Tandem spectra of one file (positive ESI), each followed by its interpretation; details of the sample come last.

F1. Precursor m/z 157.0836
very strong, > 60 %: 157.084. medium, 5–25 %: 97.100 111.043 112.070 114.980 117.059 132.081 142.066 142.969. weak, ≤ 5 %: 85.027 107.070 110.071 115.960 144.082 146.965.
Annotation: Low-mass fragments fit 110.071 C5H8N3+, 107.070 C4H11O3+. tR 1.5 min.

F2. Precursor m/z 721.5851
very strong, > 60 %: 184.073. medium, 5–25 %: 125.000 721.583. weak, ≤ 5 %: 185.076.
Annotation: Likely formula C39H81N2O7P ([M+H]+, ion C39H82N2O7P+). A better scan would help confirm this. Confidence 0.79. tR 11.6 min.
Assigned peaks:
125.000: C2H6O4P+
184.073: C5H15NO4P+
721.583: precursor

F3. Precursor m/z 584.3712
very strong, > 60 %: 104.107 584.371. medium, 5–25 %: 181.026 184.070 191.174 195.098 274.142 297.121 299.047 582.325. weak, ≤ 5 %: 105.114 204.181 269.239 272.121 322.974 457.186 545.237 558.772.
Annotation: Low-mass fragments fit 105.114 C3H13N4+, 104.107 C5H14NO+. tR 7.0 min.

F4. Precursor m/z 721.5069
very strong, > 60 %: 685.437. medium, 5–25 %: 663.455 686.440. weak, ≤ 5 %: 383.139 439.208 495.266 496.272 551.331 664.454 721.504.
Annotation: Best ion formula, uncertain: C44H70N2O4P+. This ion alone may not settle the call. Some main peaks are unassigned, so the spectrum may be mixed. tR 14.5 min.

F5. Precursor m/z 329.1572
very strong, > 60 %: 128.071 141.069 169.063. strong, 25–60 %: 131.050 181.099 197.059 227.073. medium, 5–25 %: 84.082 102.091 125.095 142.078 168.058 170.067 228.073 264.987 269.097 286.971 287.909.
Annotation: Low-mass fragments fit 128.071 C6H10NO2+, 102.091 C5H12NO+. tR 4.9 min.

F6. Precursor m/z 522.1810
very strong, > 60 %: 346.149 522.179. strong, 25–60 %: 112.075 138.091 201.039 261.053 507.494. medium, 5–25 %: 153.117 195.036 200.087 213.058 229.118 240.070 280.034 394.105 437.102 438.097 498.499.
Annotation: Precursor loses C6H8O6 to 346.149. Low-mass fragments fit 112.075 C6H10NO+. tR 3.8 min.

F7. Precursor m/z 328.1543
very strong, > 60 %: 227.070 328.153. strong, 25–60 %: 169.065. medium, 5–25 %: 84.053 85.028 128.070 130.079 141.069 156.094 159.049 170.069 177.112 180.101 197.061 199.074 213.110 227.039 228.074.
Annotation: Likely formula C19H21NO4 ([M+H]+, ion C19H22NO4+). Confidence 0.77. tR 4.8 min.
Assigned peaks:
85.028: C4H5O2+
128.070: C6H10NO2+
141.069: C11H9+
169.065: C12H9O+
180.101: C10H14NO2+
227.070: C14H11O3+
328.153: precursor

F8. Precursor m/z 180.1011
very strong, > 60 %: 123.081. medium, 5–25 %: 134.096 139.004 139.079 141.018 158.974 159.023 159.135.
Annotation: Precursor loses CH2O2 to 134.096. Low-mass fragments fit 134.096 C9H12N+. tR 3.2 min.

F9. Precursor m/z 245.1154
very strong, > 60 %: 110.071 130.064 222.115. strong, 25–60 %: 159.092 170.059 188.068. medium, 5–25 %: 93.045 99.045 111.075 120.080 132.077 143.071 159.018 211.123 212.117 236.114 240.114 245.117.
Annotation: Low-mass fragments fit 120.080 C8H10N+, 110.071 C5H8N3+, 93.045 C5H5N2+. tR 2.2 min.

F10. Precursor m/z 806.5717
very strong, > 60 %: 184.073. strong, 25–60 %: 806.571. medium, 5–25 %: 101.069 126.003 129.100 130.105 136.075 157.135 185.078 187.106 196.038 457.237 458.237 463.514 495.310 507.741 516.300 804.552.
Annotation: Probably PC 38:6, C46H80NO8P, as [M+H]+. A better scan would help confirm this. Confidence 0.72. tR 6.7 min.
Assigned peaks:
136.075: C8H10NO+
184.073: C5H15NO4P+
806.571: precursor

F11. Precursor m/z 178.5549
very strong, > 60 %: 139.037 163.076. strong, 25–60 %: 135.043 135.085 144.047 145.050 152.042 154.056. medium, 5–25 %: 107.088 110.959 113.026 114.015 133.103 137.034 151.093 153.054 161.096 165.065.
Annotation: Unassigned. tR 4.5 min.

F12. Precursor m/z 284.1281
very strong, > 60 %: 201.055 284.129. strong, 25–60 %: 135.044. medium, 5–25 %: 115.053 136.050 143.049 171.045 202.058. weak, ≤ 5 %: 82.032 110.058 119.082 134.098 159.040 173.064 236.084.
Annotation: The ion is C17H18NO3+. A better scan would help confirm this. Confidence 0.95. tR 6.2 min.
Assigned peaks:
135.044: C8H7O2+
143.049: C10H7O+
201.055: C12H9O3+
284.129: precursor

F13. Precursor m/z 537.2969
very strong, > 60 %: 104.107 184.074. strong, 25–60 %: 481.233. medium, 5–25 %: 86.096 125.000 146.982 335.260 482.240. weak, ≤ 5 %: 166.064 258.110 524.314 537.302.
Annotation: Precursor loses C4H8 to 481.233. Low-mass fragments fit 104.107 C5H14NO+, 86.096 C5H12N+. tR 6.6 min.

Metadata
Organism: Homo sapiens
Mass spectrometer: maXis 4G
Preparation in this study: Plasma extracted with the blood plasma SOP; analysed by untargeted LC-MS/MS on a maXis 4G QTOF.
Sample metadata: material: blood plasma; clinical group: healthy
Data set: Nobel twin study blood plasma
